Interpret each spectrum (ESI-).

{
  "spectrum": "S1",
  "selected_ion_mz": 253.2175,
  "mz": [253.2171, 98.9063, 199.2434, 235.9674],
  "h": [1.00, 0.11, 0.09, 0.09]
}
Tentative composition C16H29O2-. RT = 18.5 min Collision energy 35.

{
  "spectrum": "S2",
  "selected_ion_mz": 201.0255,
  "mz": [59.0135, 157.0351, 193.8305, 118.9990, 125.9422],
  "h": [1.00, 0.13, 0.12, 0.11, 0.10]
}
Candidate ion formulas, none certain: C5H13O4S2-, score 0.09. Precursor loses CO2 to 157.0351. RT = 18.5 min Collision energy 35.

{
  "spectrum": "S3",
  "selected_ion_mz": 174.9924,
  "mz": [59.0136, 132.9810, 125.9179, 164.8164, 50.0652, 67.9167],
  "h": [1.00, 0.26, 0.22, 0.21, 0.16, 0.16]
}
Precursor loses C2H2O to 132.9810. RT = 18.5 min Collision energy 35.

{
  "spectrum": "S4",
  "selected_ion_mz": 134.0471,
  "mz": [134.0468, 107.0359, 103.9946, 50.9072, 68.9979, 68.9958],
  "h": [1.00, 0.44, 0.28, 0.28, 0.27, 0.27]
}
Composition C5H4N5-; not identified further. RT = 18.5 min Collision energy 35.

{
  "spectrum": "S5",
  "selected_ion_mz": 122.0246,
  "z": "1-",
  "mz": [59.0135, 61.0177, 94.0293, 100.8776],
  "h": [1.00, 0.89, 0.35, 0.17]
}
Composition C6H4NO2-; not identified further. This scan alone may not settle the call. RT = 18.5 min Collision energy 35.

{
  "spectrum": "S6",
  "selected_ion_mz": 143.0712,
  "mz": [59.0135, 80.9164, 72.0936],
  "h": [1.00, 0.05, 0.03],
  "annotation": ["C2H3O2- (C5H8O lost)", "", ""]
}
Ion C7H11O3-, likely [M-H]- of C7H12O3; structure open. The spectrum may be mixed. RT = 18.5 min Collision energy 35.

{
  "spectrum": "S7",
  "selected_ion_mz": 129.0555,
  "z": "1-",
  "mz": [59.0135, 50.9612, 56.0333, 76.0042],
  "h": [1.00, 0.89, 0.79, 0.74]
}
Tentative composition C6H9O3-. Much of the strong signal is not assigned to this ion. RT = 18.5 min Collision energy 35.

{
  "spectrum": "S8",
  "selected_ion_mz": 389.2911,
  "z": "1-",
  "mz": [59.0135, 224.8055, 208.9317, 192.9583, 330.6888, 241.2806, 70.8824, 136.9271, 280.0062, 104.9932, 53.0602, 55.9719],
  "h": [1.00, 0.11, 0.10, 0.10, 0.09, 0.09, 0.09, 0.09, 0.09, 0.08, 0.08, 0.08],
  "annotation": ["C2H3O2-", "", "", "", "", "", "", "", "", "", "", ""]
}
Tentative composition C21H41O6-. RT = 18.5 min Collision energy 35.

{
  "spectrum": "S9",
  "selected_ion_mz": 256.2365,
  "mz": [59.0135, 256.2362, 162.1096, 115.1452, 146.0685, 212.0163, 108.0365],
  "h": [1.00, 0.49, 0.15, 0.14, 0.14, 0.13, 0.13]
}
Composition C16H31O2-; not identified further. What was isolated is the M+1 isotope of that ion. RT = 18.5 min Collision energy 35.

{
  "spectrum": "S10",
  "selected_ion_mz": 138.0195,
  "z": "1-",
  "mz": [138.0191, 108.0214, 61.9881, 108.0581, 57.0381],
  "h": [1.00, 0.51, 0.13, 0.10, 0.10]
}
Composition C6H4NO3-; not identified further. RT = 18.5 min Collision energy 35.

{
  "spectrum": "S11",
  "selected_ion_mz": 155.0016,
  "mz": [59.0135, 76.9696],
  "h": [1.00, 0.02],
  "annotation": ["C2H3O2- (CH4O3S lost)", ""]
}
Tentative composition C3H7O5S-. The call may need more than this one scan. RT = 18.5 min Collision energy 35.
Candidates for C3H8O5S [M-H]-, with the chance of each: LLQ, O=S(=O)(O)CC(O)CO 0.45; 2,2-dihydroxypropane-1-sulfonic acid, CC(O)(O)CS(=O)(=O)O 0.03; other 0.52

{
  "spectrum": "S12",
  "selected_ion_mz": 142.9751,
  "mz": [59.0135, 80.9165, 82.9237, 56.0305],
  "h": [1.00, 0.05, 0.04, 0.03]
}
Tentative composition C2H4ClO5-. Another ion of the same compound would help confirm this. The spectrum may be mixed. RT = 18.5 min Collision energy 35.

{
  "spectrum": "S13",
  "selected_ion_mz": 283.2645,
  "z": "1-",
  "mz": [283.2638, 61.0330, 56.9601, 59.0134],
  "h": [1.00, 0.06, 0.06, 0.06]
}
Ion C18H35O2-, likely [M-H]- of C18H36O2; structure open. RT = 18.6 min Collision energy 35.

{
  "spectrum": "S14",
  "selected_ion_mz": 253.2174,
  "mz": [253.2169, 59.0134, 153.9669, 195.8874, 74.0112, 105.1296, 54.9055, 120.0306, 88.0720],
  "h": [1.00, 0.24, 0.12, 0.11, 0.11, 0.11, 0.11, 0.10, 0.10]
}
Composition C16H29O2-; not identified further. RT = 18.6 min Collision energy 35.

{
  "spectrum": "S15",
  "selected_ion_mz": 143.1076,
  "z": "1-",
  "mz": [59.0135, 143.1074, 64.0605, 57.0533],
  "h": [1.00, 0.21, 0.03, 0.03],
  "annotation": ["C2H3O2- (C6H12 lost)", "C8H15O2- precursor", "", ""]
}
Ion C8H15O2-, likely [M-H]- of C8H16O2; structure open. RT = 18.6 min Collision energy 35.
Candidates for C8H16O2 [M-H]-, with the chance of each: Hexyl acetate, CCCCCCOC(C)=O 0.25; other 0.75

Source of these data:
Sample origin: Vibrio cholerae
MS platform: Thermo Fusion Orbitrap
This injection: material: bacterial cells; strain: N16961 background; method: hilic neg
Data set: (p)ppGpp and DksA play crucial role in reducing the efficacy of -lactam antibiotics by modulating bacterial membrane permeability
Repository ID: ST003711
